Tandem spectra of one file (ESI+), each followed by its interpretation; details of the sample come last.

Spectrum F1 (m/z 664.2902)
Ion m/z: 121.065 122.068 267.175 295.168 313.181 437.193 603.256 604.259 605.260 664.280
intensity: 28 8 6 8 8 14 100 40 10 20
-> Best ion formula, uncertain: C33H46NO13+. This scan alone may not settle the call. Much of the strong signal is not assigned to this ion. Elutes at 4.6 min.

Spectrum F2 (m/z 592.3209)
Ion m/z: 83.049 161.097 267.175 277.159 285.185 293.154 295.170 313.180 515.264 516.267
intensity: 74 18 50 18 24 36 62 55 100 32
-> Formula candidates: C28H51NO10P+ (100% of fragment height). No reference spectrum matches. Elutes at 4.5 min.

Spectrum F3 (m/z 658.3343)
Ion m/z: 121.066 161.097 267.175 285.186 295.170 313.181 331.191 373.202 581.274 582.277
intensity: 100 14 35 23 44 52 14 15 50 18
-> Formula candidates: C39H48NO8+ (97% of fragment height). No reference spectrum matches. Elutes at 4.8 min.

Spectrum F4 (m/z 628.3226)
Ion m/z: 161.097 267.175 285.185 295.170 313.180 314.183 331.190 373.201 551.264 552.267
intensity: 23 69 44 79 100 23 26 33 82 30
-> Formula candidates: C31H51NO10P+ (100% of fragment height). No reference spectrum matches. Elutes at 4.9 min.

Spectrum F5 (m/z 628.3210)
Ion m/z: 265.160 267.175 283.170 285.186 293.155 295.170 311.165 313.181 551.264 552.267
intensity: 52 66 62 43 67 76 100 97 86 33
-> Formula candidates: C31H51NO10P+ (100% of fragment height). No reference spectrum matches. Elutes at 4.7 min.

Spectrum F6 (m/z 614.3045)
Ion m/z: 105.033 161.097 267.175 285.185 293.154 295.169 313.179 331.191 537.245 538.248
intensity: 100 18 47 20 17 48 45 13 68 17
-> C33H44NO10+; most likely C33H40O10 as [M+NH4]+. No structure assigned. Elutes at 4.4 min.
Assigned peaks: m/z 537.245 C31H37O8+ (loss of C2H7NO2); m/z 331.191 C20H27O4+; m/z 313.179 C20H25O3+; m/z 293.154 C20H21O2+; m/z 285.185 C19H25O2+; m/z 267.175 C19H23O+; m/z 161.097 C11H13O+; m/z 105.033 C7H5O+

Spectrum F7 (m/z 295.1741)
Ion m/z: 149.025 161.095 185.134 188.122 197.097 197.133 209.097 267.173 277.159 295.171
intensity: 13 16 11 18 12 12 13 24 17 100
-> No confident formula. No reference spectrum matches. Elutes at 4.1 min.

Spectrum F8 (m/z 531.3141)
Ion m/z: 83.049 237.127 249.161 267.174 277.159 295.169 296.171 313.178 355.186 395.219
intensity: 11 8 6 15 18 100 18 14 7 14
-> Formula candidates: C26H47N2O7S+ (100% of fragment height). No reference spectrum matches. Elutes at 4.5 min.

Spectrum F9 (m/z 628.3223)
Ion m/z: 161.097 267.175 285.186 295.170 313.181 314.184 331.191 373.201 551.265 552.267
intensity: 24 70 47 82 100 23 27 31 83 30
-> Formula candidates: C31H51NO10P+ (100% of fragment height). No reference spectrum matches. Elutes at 4.9 min.

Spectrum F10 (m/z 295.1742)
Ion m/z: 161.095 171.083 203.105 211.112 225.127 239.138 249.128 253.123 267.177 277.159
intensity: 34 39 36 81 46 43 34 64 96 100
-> Losses from the precursor: CO to 267.177. No confident formula. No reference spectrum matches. Elutes at 4.6 min.

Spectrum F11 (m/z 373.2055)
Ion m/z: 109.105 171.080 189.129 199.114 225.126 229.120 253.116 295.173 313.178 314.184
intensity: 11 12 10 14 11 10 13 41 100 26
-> The ion is C22H29O5+. This scan alone may not settle the call. Elutes at 4.5 min.
Assigned peaks: m/z 313.178 C20H25O3+ (loss of C2H4O2); m/z 229.120 C15H17O2+ (loss of C7H12O3); m/z 225.126 C16H17O+ (loss of C6H12O4); m/z 189.129 C13H17O+ (loss of C9H12O4); m/z 171.080 C12H11O+

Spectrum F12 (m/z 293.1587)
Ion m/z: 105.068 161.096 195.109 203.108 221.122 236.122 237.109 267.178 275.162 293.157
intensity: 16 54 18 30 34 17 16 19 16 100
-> No confident formula. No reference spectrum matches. Elutes at 3.8 min.

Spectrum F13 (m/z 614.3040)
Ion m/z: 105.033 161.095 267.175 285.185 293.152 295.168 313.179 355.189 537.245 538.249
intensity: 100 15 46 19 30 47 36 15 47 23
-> C33H44NO10+; most likely C33H40O10 as [M+NH4]+. No structure assigned. Elutes at 4.4 min.
Assigned peaks: m/z 537.245 C31H37O8+ (loss of C2H7NO2); m/z 355.189 C22H27O4+; m/z 313.179 C20H25O3+; m/z 293.152 C20H21O2+; m/z 285.185 C19H25O2+; m/z 267.175 C19H23O+; m/z 161.095 C11H13O+; m/z 105.033 C7H5O+

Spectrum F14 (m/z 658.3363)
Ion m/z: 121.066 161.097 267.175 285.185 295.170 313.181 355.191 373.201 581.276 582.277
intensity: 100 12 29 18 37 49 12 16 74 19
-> Formula candidates: C39H48NO8+ (100% of fragment height). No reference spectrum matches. Elutes at 4.8 min.

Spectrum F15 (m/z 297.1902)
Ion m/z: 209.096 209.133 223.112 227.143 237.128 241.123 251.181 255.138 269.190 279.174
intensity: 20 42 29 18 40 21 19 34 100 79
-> Formula candidates: C17H29O2S+ (66% of fragment height). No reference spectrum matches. Elutes at 3.7 min.

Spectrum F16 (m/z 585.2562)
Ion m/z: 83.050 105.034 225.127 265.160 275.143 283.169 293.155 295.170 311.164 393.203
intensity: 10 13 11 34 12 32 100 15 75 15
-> Formula candidates: C28H41O13+ (96% of fragment height). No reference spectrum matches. Elutes at 3.7 min.

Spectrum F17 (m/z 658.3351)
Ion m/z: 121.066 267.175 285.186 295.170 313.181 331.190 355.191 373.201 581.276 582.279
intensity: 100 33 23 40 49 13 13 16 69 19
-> Formula candidates: C39H48NO8+ (97% of fragment height). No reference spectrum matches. Elutes at 4.8 min.

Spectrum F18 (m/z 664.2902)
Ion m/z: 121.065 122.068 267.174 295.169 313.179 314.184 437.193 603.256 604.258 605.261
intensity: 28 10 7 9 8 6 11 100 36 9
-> Best ion formula, uncertain: C33H46NO13+. This scan alone may not settle the call. Much of the strong signal is not assigned to this ion. Elutes at 4.7 min.

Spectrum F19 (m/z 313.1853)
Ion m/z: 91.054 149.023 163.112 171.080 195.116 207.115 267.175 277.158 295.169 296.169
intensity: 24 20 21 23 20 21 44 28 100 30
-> No confident formula. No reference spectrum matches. Elutes at 4.2 min.

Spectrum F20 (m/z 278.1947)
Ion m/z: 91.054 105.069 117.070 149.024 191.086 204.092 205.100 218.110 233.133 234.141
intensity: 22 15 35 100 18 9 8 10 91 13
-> Formula candidates: C17H28NS+ (67% of fragment height). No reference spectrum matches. Elutes at 4.8 min.

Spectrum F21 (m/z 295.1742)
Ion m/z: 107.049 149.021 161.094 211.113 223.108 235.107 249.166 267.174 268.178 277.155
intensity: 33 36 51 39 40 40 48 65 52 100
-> Losses from the precursor: CH2O2 to 249.166. No confident formula. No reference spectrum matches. Elutes at 4.3 min.

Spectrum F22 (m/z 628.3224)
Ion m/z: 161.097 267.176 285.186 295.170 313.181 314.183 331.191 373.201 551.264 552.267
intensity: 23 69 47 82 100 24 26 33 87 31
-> Formula candidates: C31H51NO10P+ (100% of fragment height). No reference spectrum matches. Elutes at 4.8 min.

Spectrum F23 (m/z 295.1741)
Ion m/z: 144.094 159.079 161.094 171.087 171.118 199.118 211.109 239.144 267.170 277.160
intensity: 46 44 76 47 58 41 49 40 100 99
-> No confident formula. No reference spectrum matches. Elutes at 4.3 min.

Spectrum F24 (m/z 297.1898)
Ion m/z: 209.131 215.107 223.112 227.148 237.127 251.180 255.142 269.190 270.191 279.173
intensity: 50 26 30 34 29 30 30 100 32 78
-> Losses from the precursor: C3H6 to 255.142. No confident formula. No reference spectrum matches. Elutes at 4.1 min.

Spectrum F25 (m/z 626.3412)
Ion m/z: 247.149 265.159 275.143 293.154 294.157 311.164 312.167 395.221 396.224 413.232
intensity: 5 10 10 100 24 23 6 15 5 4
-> Formula candidates: C32H53NO9P+ (100% of fragment height). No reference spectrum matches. Elutes at 4.0 min.

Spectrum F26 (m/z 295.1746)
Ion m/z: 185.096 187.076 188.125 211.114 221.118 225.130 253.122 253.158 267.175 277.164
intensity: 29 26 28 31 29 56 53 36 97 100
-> Losses from the precursor: H2O to 277.164. No confident formula. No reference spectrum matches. Elutes at 4.5 min.

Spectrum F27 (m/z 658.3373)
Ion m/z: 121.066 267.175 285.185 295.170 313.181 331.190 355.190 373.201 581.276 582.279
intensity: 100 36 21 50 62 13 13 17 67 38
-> Formula candidates: C39H48NO8+ (100% of fragment height). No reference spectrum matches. Elutes at 4.4 min.

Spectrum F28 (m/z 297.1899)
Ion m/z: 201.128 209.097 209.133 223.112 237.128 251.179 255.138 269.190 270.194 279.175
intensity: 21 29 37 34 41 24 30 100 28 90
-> Formula candidates: C17H29O2S+ (74% of fragment height). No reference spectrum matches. Elutes at 3.7 min.

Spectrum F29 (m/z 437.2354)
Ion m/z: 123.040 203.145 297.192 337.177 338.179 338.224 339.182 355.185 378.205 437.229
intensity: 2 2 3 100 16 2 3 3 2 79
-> Best ion formula, uncertain: C25H34NaO5+. Elutes at 3.9 min.

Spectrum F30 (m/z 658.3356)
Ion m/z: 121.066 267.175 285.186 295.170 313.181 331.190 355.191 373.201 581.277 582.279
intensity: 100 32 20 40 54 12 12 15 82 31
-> Formula candidates: C39H48NO8+ (97% of fragment height). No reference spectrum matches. Elutes at 4.3 min.

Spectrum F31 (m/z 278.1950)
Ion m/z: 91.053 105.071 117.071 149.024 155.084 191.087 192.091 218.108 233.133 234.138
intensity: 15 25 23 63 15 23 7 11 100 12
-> Formula candidates: C17H28NS+ (60% of fragment height). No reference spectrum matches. Elutes at 4.8 min.

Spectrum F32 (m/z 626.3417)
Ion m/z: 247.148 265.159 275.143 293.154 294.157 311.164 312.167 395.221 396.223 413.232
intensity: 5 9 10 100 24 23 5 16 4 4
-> Formula candidates: C32H53NO9P+ (100% of fragment height). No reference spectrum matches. Elutes at 4.0 min.

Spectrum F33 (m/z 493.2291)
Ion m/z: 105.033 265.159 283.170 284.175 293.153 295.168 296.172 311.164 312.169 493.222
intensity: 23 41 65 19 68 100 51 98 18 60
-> Formula candidates: C26H39O5P2+ (100% of fragment height). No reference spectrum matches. Elutes at 3.8 min.

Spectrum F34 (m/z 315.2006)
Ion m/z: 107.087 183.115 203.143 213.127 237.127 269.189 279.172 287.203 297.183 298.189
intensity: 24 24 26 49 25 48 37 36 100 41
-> Losses from the precursor: CO to 287.203. Fragments with one fitting formula: 107.087 C8H11+. No confident formula. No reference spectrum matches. Elutes at 3.7 min.

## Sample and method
Source given for the study: eudicotyledons
Acquired on: Maxis II q-TOF
Preparation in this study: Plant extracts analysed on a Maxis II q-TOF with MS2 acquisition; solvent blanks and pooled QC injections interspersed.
Sample: material: stem
Dataset: Various plant parts
Accession: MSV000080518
